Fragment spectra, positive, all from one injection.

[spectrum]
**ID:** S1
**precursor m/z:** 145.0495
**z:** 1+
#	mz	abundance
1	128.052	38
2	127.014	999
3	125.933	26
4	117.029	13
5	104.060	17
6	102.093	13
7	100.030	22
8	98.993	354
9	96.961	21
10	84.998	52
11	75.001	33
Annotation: Ion formula probably C6H9O4+. This scan alone may not settle the call. Some main peaks are unassigned, so the spectrum may be mixed. Retention time: 10.7 min. Energy setting: 35.

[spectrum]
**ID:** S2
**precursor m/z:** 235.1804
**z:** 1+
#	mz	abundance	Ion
1	218.179	27
2	195.012	19
3	166.035	77
4	87.076	550
5	86.096	999	C5H12N+
Annotation: Ion formula probably C14H23N2O+. (p = 0.69). Retention time: 10.6 min. Energy setting: 35.

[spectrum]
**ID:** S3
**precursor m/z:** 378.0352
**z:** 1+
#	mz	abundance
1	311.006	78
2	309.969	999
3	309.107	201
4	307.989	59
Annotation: Reads as inorganic or metal-containing ion. This scan alone may not settle the call. (p = 0.78). Retention time: 10.7 min. Energy setting: 35.

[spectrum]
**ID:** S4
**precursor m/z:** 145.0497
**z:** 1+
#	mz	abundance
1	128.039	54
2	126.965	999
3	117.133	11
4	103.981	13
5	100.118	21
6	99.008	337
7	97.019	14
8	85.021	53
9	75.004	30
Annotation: Ion formula probably C6H9O4+. This scan alone may not settle the call. Some main peaks are unassigned, so the spectrum may be mixed. Retention time: 10.7 min. Energy setting: 35.

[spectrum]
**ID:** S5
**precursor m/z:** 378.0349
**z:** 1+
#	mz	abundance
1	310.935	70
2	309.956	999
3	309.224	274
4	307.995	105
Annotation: Reads as inorganic or metal-containing ion. (p = 0.80). Retention time: 10.7 min. Energy setting: 35.

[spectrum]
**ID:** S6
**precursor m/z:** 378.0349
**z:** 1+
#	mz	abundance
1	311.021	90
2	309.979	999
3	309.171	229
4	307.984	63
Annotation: Reads as inorganic or metal-containing ion. This scan alone may not settle the call. (p = 0.78). Retention time: 10.7 min. Energy setting: 35.

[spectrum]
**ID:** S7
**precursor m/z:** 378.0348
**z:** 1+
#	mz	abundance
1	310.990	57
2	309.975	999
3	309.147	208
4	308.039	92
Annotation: Reads as inorganic or metal-containing ion. This scan alone may not settle the call. (p = 0.78). Retention time: 10.8 min. Energy setting: 35.

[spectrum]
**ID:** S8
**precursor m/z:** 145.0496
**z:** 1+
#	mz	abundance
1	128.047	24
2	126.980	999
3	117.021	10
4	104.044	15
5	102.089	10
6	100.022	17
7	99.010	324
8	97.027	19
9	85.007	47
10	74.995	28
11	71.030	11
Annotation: Ion formula probably C6H9O4+. Some main peaks are unassigned, so the spectrum may be mixed. Retention time: 10.7 min. Energy setting: 35.

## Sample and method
Listed for the study as a whole: Jatropha curcas, blank sample
Mass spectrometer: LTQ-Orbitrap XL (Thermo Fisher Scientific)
Sample: tissue: fruit; isolate: KDRI2022_SE15_JC0004; dev stage: stage 4
Data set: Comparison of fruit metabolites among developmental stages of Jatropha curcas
